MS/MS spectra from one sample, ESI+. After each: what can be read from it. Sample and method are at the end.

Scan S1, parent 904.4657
strong (>30%): 904.4672 [C44H62N11O10+ precursor]
weak (<5%): 888.4563 887.4444 [C44H59N10O10+ (loss of NH3)] 886.4495 [C44H60N11O9+ (loss of H2O)] 775.2993 758.4167 757.4034 748.3640 642.3422 560.1237 487.2377 399.2007 353.0194 350.1720 254.1602 237.1330 209.1415 195.1111
Interpretation: [M+H]+ of C44H61N11O10; a weak lead is [des-Arg(9)]-bradykinin, N=C(N)NCCCC(N)C(=O)N1CCCC1C(=O)N1CCCC1C(=O)NCC(=O)NC(Cc1ccccc1)C(=O)NC(CO)C(=O)N1CCCC1C(=O)NC(Cc1ccccc1)C(=O)O or something close to it. This scan alone may not settle the call. Confidence 0.50. RT 209 s.
Possible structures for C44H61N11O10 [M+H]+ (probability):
- [des-Arg(9)]-bradykinin, N=C(N)NCCCC(N)C(=O)N1CCCC1C(=O)N1CCCC1C(=O)NCC(=O)NC(Cc1ccccc1)C(=O)NC(CO)C(=O)N1CCCC1C(=O)NC(Cc1ccccc1)C(=O)O: 0.27
- none of these: 0.73

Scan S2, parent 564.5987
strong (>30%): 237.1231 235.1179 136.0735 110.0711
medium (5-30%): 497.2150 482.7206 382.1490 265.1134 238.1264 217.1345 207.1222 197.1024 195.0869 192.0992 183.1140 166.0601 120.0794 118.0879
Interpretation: Low-mass fragments fit 118.0879 C5H12NO2+. RT 212 s.

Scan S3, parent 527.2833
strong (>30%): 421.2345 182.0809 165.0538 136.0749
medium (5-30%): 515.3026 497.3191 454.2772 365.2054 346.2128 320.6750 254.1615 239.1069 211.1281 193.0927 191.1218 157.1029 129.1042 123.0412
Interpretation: Not annotated. RT 213 s.

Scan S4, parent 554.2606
strong (>30%): 263.1378 177.1011 [C10H13N2O+]
medium (5-30%): 350.1707 264.1405 237.1237 [C12H17N2O3+] 235.1167 205.0985 [C11H13N2O2+] 185.0898 178.1061 166.0842 157.0954 120.0809 [C8H10N+]
weak (<5%): 382.1882 351.1727 274.1183 [C14H16N3O3+] 215.1158 139.0869 110.0710 [C5H8N3+]
Interpretation: [M+H]+ of C28H35N5O7; probably NCC(=O)NC(Cc1ccccc1)C(=O)NC(CO)C(=O)N1CCCC1C(=O)NC(Cc1ccccc1)C(=O)O or a near isomer. Confidence 0.72. RT 214 s.
Possible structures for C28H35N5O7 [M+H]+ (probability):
- NCC(=O)NC(Cc1ccccc1)C(=O)NC(CO)C(=O)N1CCCC1C(=O)NC(Cc1ccccc1)C(=O)O: 0.72
- none of these: 0.28

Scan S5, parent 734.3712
strong (>30%): 407.1909
medium (5-30%): 408.1943 389.1814 328.1841 310.1396 253.1169 242.1146 235.1080 [C12H15N2O3+] 229.1168 201.1228 [C9H17N2O3+] 166.0843 155.0805 [C7H11N2O2+]
weak (<5%): 409.1945 390.1840 361.1855 260.1212 214.1162 127.0862
Interpretation: Ion formula probably C34H52N7O11+. Confidence 0.59. RT 214 s.

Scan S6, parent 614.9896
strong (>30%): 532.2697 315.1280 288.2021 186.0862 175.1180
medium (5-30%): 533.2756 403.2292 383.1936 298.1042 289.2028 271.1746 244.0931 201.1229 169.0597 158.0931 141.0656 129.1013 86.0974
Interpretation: Low-mass fragments fit 86.0974 C5H12N+. RT 215 s.

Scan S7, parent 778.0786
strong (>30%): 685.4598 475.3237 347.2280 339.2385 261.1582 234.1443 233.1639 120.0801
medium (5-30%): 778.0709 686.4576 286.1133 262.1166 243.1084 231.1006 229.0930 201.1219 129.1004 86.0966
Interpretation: Low-mass fragments fit 86.0966 C5H12N+. RT 215 s.

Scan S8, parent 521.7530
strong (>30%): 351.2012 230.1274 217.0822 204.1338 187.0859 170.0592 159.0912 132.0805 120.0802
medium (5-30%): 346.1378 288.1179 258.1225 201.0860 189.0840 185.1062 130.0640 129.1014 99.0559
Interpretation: Low-mass fragments fit 99.0559 C4H7N2O+. RT 222 s.

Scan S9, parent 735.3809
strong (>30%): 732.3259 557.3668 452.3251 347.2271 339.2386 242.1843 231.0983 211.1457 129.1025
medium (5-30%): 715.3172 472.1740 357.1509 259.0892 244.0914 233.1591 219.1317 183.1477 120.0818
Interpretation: Unknown. RT 227 s.

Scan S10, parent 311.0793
strong (>30%): 156.0758 [C6H10N3O2+ from *Nc1cc(OC)nc(OC)n1] 108.0446 [C6H6NO+]
medium (5-30%): 311.0793 [C12H15N4O4S+ precursor] 245.1017 [C12H13N4O2+ (loss of H2O2S)] 230.0791 218.0217 173.0576 157.0790 156.0104 [C6H6NO2S+ from *S(=O)(=O)c1ccc(N)cc1] 155.0676 154.0604 [C6H8N3O2+ from *Nc1cc(OC)nc(OC)n1] 141.0526 92.0503 [C6H6N+ from *c1ccc(N)cc1]
weak (<5%): 174.0591 157.0479 157.0138 127.0492 109.0479
Interpretation: [M+H]+ of C12H14N4O4S, probably Sulfadimethoxine, COc1cc(NS(=O)(=O)c2ccc(N)cc2)nc(OC)n1. This scan alone may not settle the call. Confidence 0.70. RT 228 s.
Possible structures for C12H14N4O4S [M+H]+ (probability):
- Sulfadimethoxine, COc1cc(NS(=O)(=O)c2ccc(N)cc2)nc(OC)n1: 0.70
- Sulfadoxine, COc1ncnc(NS(=O)(=O)c2ccc(N)cc2)c1OC: 0.07
- sulphamoprine, COc1cc(OC)nc(NS(=O)(=O)c2ccc(N)cc2)n1: 0.05
- none of these: 0.18

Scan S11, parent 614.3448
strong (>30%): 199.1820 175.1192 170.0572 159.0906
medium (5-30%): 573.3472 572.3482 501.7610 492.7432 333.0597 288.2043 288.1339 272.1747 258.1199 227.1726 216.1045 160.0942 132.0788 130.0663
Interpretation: Not annotated. RT 228 s.

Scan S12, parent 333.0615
strong (>30%): 331.2113 149.0582
medium (5-30%): 333.0609 [C12H14N4NaO4S+ precursor] 295.1938 281.0583 269.0851 255.1134 229.0301 228.0278 189.0218 177.0755 171.0587 [C7H11N2OS+ (loss of C5H3N2NaO3)] 170.0574 159.0903 150.0654 132.0784 130.0625 105.0361 [C4H9OS+]
Interpretation: Tentatively Sulfadimethoxine, COc1cc(NS(=O)(=O)c2ccc(N)cc2)nc(OC)n1 (C12H14N4O4S, [M+Na]+). Another ion of the same compound would help confirm this. Confidence 0.51. RT 230 s.

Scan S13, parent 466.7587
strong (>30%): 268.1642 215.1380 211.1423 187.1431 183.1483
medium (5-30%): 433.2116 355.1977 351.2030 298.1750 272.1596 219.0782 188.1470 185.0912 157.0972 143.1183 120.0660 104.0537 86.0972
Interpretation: Low-mass fragments fit 86.0972 C5H12N+. RT 232 s.

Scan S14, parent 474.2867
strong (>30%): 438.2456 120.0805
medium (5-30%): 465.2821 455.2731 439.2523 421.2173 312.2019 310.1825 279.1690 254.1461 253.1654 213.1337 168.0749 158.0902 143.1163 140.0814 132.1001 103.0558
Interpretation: Precursor loses H2O + NH3 to 439.2523. RT 235 s.

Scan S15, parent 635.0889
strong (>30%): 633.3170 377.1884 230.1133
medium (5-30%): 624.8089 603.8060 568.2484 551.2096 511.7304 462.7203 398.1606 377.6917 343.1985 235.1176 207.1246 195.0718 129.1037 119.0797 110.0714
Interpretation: Low-mass fragments fit 119.0797 C4H11N2O2+. RT 237 s.

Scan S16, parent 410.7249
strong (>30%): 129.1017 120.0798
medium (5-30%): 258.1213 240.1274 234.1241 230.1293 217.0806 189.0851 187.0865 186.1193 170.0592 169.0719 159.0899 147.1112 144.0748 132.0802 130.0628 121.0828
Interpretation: Low-mass fragments fit 147.1112 C6H15N2O2+, 144.0748 C5H10N3O2+. RT 243 s.

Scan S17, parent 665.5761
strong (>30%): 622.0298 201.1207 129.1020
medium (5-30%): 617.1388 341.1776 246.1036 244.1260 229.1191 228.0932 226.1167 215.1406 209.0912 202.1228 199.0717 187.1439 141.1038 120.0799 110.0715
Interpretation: Low-mass fragments fit 141.1038 C7H13N2O+. RT 256 s.

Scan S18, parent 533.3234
strong (>30%): 463.2630 [C25H39N2O4S+ (loss of CH10O3)] 462.2671 [C26H40NO4S+ (loss of H9NO3)] 337.2559
medium (5-30%): 480.2783 [C26H42NO5S+ (loss of 2 H2O + NH3)] 342.9689 338.2480 319.2416 305.1002 295.2393 [C17H31N2O2+] 292.1591 [C13H26NO4S+] 227.1433 [C16H19O+] 225.1623 [C17H21+] 216.1298 208.0603 [C10H10NO4+] 136.0791 [C5H14NOS+] 130.1066 129.1001 126.0234 [C2H8NO3S+]
Interpretation: Tentatively Taurocholic acid, CC(CCC(=O)NCCS(=O)(=O)O)C1CCC2C3C(O)CC4CC(O)CCC4(C)C3CC(O)C12C (C26H45NO7S, [M+NH4]+). Confidence 0.69. RT 269 s.
Possible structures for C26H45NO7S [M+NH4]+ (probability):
- Taurocholic acid, CC(CCC(=O)NCCS(=O)(=O)O)C1CCC2C3C(O)CC4CC(O)CCC4(C)C3CC(O)C12C: 0.69
- CC(CCC(=O)NCCS(=O)(=O)O)C1CCC2C3(O)CCC4CC(O)CCC4(C)C3CC(O)C12C: 0.07
- none of these: 0.24

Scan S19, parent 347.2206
strong (>30%): 329.2111 [C21H29O3+ (loss of H2O)] 293.1889 [C21H25O+ (loss of 3 H2O)] 189.1283 [C13H17O+ (loss of C8H14O3)] 187.1113 [C13H15O+ (loss of C8H16O3)] 185.1302 [C14H17+ (loss of C7H14O4)] 175.1102 [C12H15O+ (loss of C9H16O3)] 173.1322 [C13H17+ (loss of C8H14O4)] 169.1017 [C13H13+ (loss of C8H18O4)] 163.1100 [C11H15O+ (loss of C10H16O3)] 161.0976 [C11H13O+ (loss of C10H18O3)] 159.1149 [C12H15+ (loss of C9H16O4)] 157.0998 [C12H13+ (loss of C9H18O4)] 145.0998 [C11H13+] 135.0793 [C9H11O+] 133.1011 [C10H13+] 131.0842 [C10H11+] 121.0641 [C8H9O+] 105.0693 [C8H9+]
Interpretation: Tentatively CC12CCC(=O)CC1=CCC1C2C(O)CC2(C)C(C(=O)CO)CCC12 (C21H30O4, [M+H]+). Confidence 0.63. RT 275 s.
Possible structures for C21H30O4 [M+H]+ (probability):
- CC12CCC(=O)CC1=CCC1C2C(O)CC2(C)C(C(=O)CO)CCC12: 0.63
- 21-Deoxycortisol, CC(=O)C1(O)CCC2C3CCC4=CC(=O)CCC4(C)C3C(O)CC21C: 0.04
- CC12CC(O)C3C(CCC4=CC(=O)CCC43C)C1CC(O)C2=CCO: 0.03
- none of these: 0.30

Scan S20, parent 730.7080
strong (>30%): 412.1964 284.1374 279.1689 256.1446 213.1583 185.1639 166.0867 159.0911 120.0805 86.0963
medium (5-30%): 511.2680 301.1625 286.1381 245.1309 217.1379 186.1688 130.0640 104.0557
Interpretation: Low-mass fragments fit 86.0963 C5H12N+. RT 280 s.

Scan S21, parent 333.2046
strong (>30%): 331.2130 149.0581 [C9H9O2+ (loss of C11H20O2)] 105.0344 [C7H5O+]
medium (5-30%): 313.2034 251.1719 227.1449 [C16H19O+ (loss of C4H10O3)] 193.1228 [C12H17O2+ (loss of C8H12O2)] 184.1151 175.1109 [C12H15O+ (loss of C8H14O3)] 159.0893 145.1081 135.1155 [C10H15+ (loss of C10H14O4)] 133.0984 123.0845 121.0675 119.0872 [C9H11+] 117.0688 [C9H9+] 102.0955
Interpretation: Ion formula probably C20H29O4+. This spectrum alone may not be enough to confirm it. Confidence 0.61. RT 287 s.

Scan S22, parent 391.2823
strong (>30%): 355.2634 [C24H35O2+ (loss of 2 H2O)] 159.1159 [C12H15+] 133.0989
medium (5-30%): 356.2633 337.2503 [C24H33O+ (loss of 3 H2O)] 247.1674 [C16H23O2+ (loss of C8H16O2)] 199.1452 195.1358 [C12H19O2+ (loss of C12H20O2)] 187.1462 [C14H19+] 185.1333 [C14H17+] 173.1320 [C13H17+] 161.1325 [C12H17+] 157.1006 [C12H13+] 147.1157 [C11H15+] 145.1000 [C11H13+] 131.0849 [C10H11+] 119.0862 [C9H11+] 105.0688 [C8H9+]
Interpretation: Ion C24H39O4+, likely [M+H]+ of C24H38O4; structure open. This scan alone may not settle the call. Confidence 0.75. RT 298 s.
Possible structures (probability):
- CC(CCC(=O)O)C1CCC2C3CC(=O)C4CC(O)CCC4(C)C3CCC12C as [M+H]+: 0.14
- 3beta,7beta-Dihydroxychol-5-en-24-oic Acid, CC(CCC(=O)O)C1CCC2C3C(O)C=C4CC(O)CCC4(C)C3CCC12C as [M+H]+: 0.06
- Muricholic acid, CC(CCC(=O)O)C1CCC2C3C(O)C(O)C4CC(O)CCC4(C)C3CCC12C as [M+H-H2O]+: 0.04
- 12alpha-hydroxy-3-oxo-5beta-cholan-24-oate, CC(CCC(=O)O)C1CCC2C3CCC4CC(=O)CCC4(C)C3CC(O)C12C as [M+H]+: 0.03
- none of these: 0.73

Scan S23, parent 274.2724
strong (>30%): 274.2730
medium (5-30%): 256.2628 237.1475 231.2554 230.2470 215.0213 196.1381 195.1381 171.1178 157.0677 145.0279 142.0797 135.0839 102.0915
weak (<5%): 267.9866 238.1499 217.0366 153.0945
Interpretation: The ion is C16H36NO2+. This scan alone may not settle the call. RT 313 s.

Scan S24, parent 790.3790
strong (>30%): 387.1784 267.1213 [C14H19O5+] 121.0643 [C8H9O+] 105.0702 [C8H9+]
medium (5-30%): 409.1608 388.1808 268.1253 147.0639 [C6H11O4+] 129.0542 [C6H9O3+] 122.0675 106.0728
weak (<5%): 404.2083 389.1866 369.1700 281.0998 [C14H17O6+] 119.0494 111.0450 93.0702
Interpretation: Ion formula probably C44H56NO12+. Another ion of the same compound would help confirm this. Confidence 0.62. RT 316 s.

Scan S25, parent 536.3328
strong (>30%): 184.0721 [C5H15NO4P+]
medium (5-30%): 518.3232 [C26H49NO7P+ (loss of H2O)] 185.0750 104.1067 [C5H14NO+]
weak (<5%): 534.3218 519.3270 501.3162 500.3127 258.1117 124.9984 [C2H6O4P+] 86.0988
Interpretation: Tentatively the lipid LPC 18:2;O (C26H50NO8P, [M+H]+). Confidence 0.93. RT 320 s.

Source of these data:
Organism: Mus musculus
Instrument: impact
Extract: methanol-water (1:1)
Health: colorectal cancer
Material: caecum tissue
Method: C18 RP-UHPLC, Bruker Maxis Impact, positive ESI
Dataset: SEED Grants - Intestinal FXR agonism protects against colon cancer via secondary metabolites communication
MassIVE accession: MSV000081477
